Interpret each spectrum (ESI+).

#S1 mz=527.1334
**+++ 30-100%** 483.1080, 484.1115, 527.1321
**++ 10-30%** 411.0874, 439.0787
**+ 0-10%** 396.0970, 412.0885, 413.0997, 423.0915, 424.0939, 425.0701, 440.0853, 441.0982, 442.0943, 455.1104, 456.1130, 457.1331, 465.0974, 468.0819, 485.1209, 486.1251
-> Candidate ion formulas, none certain: C32H17F2N4O2+ (91% of fragment height). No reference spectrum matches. Elutes at 7.1 min.

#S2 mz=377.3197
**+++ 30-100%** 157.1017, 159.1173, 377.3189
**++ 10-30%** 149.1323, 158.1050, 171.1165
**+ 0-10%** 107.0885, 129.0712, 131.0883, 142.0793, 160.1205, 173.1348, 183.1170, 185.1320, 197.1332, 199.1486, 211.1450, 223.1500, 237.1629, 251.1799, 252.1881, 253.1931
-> Tentative composition C28H41+. Confidence 0.75. Elutes at 7.2 min.
Peak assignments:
  m/z 377.3189 C28H41+ precursor
  m/z 251.1799 C19H23+
  m/z 197.1332 C15H17+
  m/z 171.1165 C13H15+
  m/z 159.1173 C12H15+
  m/z 157.1017 C12H13+
  m/z 149.1323 C11H17+

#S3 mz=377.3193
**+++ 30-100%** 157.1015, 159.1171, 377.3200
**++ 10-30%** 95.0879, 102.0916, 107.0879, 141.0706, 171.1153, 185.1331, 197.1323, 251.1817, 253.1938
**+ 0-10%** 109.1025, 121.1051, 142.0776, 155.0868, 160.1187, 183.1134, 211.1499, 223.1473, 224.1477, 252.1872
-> Likely formula C28H44O2 ([M+H-2H2O]+, ion C28H41+). This scan alone may not settle the call. Confidence 0.73. Elutes at 7.2 min.
Ranked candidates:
  1alpha-hydroxyvitamin D2, C=C1C(=CC=C2CCCC3(C)C2CCC3C(C)C=CC(C)C(C)C)CC(O)CC1O as [M+H-2H2O]+, p=34%
  Cc1c2c(cc3c1CCC1(C)C3CCC1C(C)C=CC(C)C(C)C)CCC=C2 as [M+H]+, p=4%
  other, p=62%
Peak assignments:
  m/z 377.3200 C28H41+ precursor
  m/z 223.1473 C17H19+
  m/z 197.1323 C15H17+
  m/z 185.1331 C14H17+
  m/z 159.1171 C12H15+
  m/z 157.1015 C12H13+
  m/z 155.0868 C12H11+
  m/z 141.0706 C11H9+

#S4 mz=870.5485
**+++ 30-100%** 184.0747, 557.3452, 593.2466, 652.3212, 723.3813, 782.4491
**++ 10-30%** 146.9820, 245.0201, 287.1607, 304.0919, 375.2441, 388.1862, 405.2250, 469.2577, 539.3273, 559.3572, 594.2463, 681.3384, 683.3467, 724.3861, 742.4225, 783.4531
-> Tentative composition C46H81NO12P+. This scan alone may not settle the call. Elutes at 7.2 min.

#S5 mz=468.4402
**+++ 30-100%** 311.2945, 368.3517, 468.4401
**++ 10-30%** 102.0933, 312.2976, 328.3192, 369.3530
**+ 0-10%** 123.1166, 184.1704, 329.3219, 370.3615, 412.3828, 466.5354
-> Tentatively CCCCCCCCCCCCCCCCCC(=O)OCCN1C(C)(C)CC(O)CC1(C)C or a related isomer (C29H57NO3, [M+H]+). Class: Fatty Acyls. Confidence 0.63. Elutes at 7.3 min.
Ranked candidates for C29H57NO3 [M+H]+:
  CCCCCCCCCCCCCCCCCC(=O)OCCN1C(C)(C)CC(O)CC1(C)C, p=63%
  other, p=37%
Peak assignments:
  m/z 468.4401 C29H58NO3+ precursor
  m/z 368.3517 C23H46NO2+
  m/z 311.2945 C20H39O2+
  m/z 123.1166 C9H15+

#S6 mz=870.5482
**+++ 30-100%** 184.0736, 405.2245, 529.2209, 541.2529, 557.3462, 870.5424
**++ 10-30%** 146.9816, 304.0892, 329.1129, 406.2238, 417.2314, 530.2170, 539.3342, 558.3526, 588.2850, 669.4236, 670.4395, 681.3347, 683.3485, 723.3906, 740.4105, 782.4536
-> Tentative composition C46H81NO12P+. This scan alone may not settle the call. Confidence 0.69. Elutes at 7.3 min.
Peak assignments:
  m/z 870.5424 C46H81NO12P+ precursor
  m/z 740.4105 C38H63NO11P+
  m/z 539.3342 C26H52O9P+
  m/z 530.2170 C24H37NO10P+
  m/z 529.2209 C25H38O10P+
  m/z 406.2238 C22H32NO6+
  m/z 405.2245 C16H38O9P+
  m/z 329.1129 C14H19NO8+•
  m/z 184.0736 C5H15NO4P+

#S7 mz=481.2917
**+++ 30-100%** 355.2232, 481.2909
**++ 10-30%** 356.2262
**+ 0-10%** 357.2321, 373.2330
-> Likely formula C28H42O5 ([M+Na]+, ion C28H42NaO5+). Class: Prenol lipids. Confidence 0.84. Elutes at 7.3 min.
Ranked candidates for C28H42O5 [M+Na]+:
  Chaxine B, CC(C)C(C)C=CC(C)C1CCC2C(=CC(=O)OC3(C)CCC(O)CC3=O)C(=O)CCC21C, p=30%
  CC(C)C(C)C=CC(C)C1CCC2C(=CC(=O)OC3CCC(C)(O)C(=O)C3)C(=O)CCC21C, p=5%
  other, p=65%
Peak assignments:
  m/z 481.2909 C28H42NaO5+ precursor
  m/z 355.2232 C21H32NaO3+

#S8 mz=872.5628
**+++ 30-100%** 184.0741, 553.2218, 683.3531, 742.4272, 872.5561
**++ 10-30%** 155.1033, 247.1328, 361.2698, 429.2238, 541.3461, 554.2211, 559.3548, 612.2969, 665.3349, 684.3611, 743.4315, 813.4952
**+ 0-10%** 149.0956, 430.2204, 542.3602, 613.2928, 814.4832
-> Tentative composition C46H83NO12P+. Elutes at 7.6 min.

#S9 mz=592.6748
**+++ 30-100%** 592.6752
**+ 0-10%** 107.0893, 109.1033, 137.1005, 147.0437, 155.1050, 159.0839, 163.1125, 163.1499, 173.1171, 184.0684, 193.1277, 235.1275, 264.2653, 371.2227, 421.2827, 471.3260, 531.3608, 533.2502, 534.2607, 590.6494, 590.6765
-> Tentative composition C41H86N+. This scan alone may not settle the call. Elutes at 7.6 min.

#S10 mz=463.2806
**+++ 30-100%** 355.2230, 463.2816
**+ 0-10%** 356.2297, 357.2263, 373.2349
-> Likely formula C28H40O4 ([M+Na]+, ion C28H40NaO4+). Confidence 0.76. Elutes at 7.7 min.
Ranked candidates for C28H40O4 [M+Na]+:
  Jiangxienone, CC(C)C(C)C=CC(C)C1CCC2C(=CC(=O)OC3(C)CCC=CC3=O)C(=O)CCC21C, p=48%
  other, p=52%
Peak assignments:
  m/z 463.2816 C28H40NaO4+ precursor
  m/z 373.2349 C21H34NaO4+
  m/z 355.2230 C21H32NaO3+

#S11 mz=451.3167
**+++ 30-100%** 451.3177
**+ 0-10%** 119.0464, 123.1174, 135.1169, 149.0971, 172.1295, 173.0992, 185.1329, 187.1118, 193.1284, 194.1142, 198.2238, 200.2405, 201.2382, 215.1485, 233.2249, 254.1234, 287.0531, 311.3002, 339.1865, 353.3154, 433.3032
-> Composition C28H44NaO3+; not identified further. Another ion of the same compound would help confirm this. Elutes at 7.8 min.

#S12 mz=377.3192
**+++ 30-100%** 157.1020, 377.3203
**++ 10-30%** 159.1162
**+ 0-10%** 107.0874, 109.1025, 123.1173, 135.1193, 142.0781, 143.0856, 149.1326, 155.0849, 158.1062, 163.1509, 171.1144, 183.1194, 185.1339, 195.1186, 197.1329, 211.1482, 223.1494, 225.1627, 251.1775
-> Tentative composition C28H41+. Confidence 0.75. Elutes at 7.9 min.
Peak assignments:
  m/z 377.3203 C28H41+ precursor
  m/z 211.1482 C16H19+
  m/z 197.1329 C15H17+
  m/z 159.1162 C12H15+
  m/z 157.1020 C12H13+
  m/z 155.0849 C12H11+

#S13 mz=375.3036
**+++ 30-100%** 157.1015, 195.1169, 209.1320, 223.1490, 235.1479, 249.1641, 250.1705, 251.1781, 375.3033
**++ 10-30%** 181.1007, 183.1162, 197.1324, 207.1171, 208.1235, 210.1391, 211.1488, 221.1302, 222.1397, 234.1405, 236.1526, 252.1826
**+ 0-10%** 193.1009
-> Tentative composition C28H39+. This scan alone may not settle the call. Confidence 0.84. Elutes at 7.9 min.
Peak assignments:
  m/z 375.3033 C28H39+ precursor
  m/z 249.1641 C19H21+
  m/z 235.1479 C18H19+
  m/z 234.1405 C18H18+•
  m/z 223.1490 C17H19+
  m/z 222.1397 C17H18+•
  m/z 211.1488 C16H19+
  m/z 209.1320 C16H17+
  m/z 207.1171 C16H15+
  m/z 197.1324 C15H17+
  m/z 195.1169 C15H15+
  m/z 193.1009 C15H13+
  m/z 183.1162 C14H15+
  m/z 181.1007 C14H13+
  m/z 157.1015 C12H13+

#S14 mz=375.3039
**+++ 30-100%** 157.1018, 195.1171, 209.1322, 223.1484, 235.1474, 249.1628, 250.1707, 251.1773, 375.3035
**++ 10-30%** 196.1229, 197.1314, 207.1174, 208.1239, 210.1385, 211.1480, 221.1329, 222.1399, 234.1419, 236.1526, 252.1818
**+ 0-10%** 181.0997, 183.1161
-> Tentative composition C28H39+. This scan alone may not settle the call. Confidence 0.89. Elutes at 8.0 min.
Peak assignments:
  m/z 375.3035 C28H39+ precursor
  m/z 250.1707 C19H22+•
  m/z 235.1474 C18H19+
  m/z 234.1419 C18H18+•
  m/z 223.1484 C17H19+
  m/z 222.1399 C17H18+•
  m/z 221.1329 C17H17+
  m/z 211.1480 C16H19+
  m/z 209.1322 C16H17+
  m/z 208.1239 C16H16+•
  m/z 207.1174 C16H15+
  m/z 195.1171 C15H15+
  m/z 183.1161 C14H15+
  m/z 157.1018 C12H13+

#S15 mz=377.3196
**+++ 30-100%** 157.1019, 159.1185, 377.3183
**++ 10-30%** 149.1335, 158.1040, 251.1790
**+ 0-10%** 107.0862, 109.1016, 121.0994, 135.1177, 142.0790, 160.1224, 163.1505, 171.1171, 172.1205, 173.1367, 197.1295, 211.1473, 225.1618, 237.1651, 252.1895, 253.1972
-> Low-mass fragments fit 171.1171 C13H15+, 157.1019 C12H13+, 149.1335 C11H17+, 109.1016 C8H13+, 107.0862 C8H11+. No confident formula. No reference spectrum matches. Elutes at 8.0 min.

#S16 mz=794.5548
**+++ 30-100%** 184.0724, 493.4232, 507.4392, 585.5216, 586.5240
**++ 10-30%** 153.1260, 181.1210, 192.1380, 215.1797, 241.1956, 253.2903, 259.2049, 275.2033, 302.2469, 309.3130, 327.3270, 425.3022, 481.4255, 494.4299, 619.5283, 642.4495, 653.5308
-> No confident formula. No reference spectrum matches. Elutes at 8.1 min.

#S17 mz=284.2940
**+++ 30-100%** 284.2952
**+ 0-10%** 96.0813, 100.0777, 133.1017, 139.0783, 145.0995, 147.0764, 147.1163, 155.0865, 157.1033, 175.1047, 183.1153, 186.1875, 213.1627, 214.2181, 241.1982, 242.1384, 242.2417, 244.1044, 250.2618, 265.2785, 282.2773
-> Tentative composition C18H38NO+. Elutes at 8.1 min.

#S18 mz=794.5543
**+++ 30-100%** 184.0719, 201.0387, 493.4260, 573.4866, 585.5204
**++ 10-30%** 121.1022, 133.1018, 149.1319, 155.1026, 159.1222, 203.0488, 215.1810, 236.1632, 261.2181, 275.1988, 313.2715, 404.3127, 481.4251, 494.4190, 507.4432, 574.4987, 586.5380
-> Low-mass fragments fit 149.1319 C11H17+, 133.1018 C10H13+, 121.1022 C9H13+. No confident formula. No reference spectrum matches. Elutes at 8.1 min.

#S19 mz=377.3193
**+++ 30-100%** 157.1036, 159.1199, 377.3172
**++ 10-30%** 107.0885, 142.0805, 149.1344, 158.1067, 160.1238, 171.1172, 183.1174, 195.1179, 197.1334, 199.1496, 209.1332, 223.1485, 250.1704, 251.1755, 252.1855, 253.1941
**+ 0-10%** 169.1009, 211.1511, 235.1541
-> Low-mass fragments fit 171.1172 C13H15+, 169.1009 C13H13+. No confident formula. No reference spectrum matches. Elutes at 8.2 min.

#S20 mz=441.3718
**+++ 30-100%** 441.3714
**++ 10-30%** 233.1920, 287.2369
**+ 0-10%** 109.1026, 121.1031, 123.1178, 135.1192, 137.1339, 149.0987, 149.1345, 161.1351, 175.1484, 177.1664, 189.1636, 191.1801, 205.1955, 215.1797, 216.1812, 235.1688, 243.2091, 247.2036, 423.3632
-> Likely formula C30H48O2 ([M+H]+, ion C30H49O2+). This scan alone may not settle the call. Confidence 0.77. Elutes at 8.2 min.
Ranked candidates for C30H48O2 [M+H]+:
  11-oxo-alpha-amyrin, CC1CCC2(C)CCC3(C)C(=CC(=O)C4C5(C)CCC(O)C(C)(C)C5CCC43C)C2C1C, p=29%
  Betulinaldehyde, C=C(C)C1CCC2(C=O)CCC3(C)C(CCC4C5(C)CCC(O)C(C)(C)C5CCC43C)C12, p=4%
  CC1(C=O)CCC2(C)CCC3(C)C(=CCC4C5(C)CCC(O)C(C)(C)C5CCC43C)C2C1, p=3%
  other, p=64%
Peak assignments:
  m/z 441.3714 C30H49O2+ precursor
  m/z 423.3632 C30H47O+
  m/z 287.2369 C20H31O+
  m/z 235.1688 C15H23O2+
  m/z 215.1797 C16H23+
  m/z 205.1955 C15H25+
  m/z 191.1801 C14H23+
  m/z 189.1636 C14H21+
  m/z 175.1484 C13H19+
  m/z 123.1178 C9H15+

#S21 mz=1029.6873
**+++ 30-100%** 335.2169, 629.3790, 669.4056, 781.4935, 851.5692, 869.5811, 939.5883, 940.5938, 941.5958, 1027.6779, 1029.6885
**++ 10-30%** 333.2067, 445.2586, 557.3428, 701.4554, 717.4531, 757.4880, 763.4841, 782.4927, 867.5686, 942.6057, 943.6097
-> No confident formula. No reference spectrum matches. Elutes at 8.5 min.

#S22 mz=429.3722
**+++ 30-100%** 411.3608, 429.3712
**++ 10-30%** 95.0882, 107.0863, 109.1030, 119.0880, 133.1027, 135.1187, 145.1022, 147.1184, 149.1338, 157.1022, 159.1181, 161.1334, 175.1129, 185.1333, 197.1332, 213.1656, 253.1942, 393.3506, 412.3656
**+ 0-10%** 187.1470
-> Composition C29H49O2+; not identified further. Class: Steroids and steroid derivatives. This scan alone may not settle the call. Confidence 0.97. Elutes at 8.6 min.
Peak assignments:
  m/z 429.3712 C29H49O2+ precursor
  m/z 411.3608 C29H47O+
  m/z 393.3506 C29H45+
  m/z 197.1332 C15H17+
  m/z 185.1333 C14H17+
  m/z 175.1129 C12H15O+
  m/z 161.1334 C12H17+
  m/z 159.1181 C12H15+
  m/z 157.1022 C12H13+
  m/z 145.1022 C11H13+
  m/z 107.0863 C8H11+

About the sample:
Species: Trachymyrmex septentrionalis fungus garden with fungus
Acquired on: maXis
Run details: extract: dichloromethane-methanol 2:1; strain: JKS1884; material: fungus garden; method: C18 reverse phase, ESI positive, maXis Q-TOF
Title: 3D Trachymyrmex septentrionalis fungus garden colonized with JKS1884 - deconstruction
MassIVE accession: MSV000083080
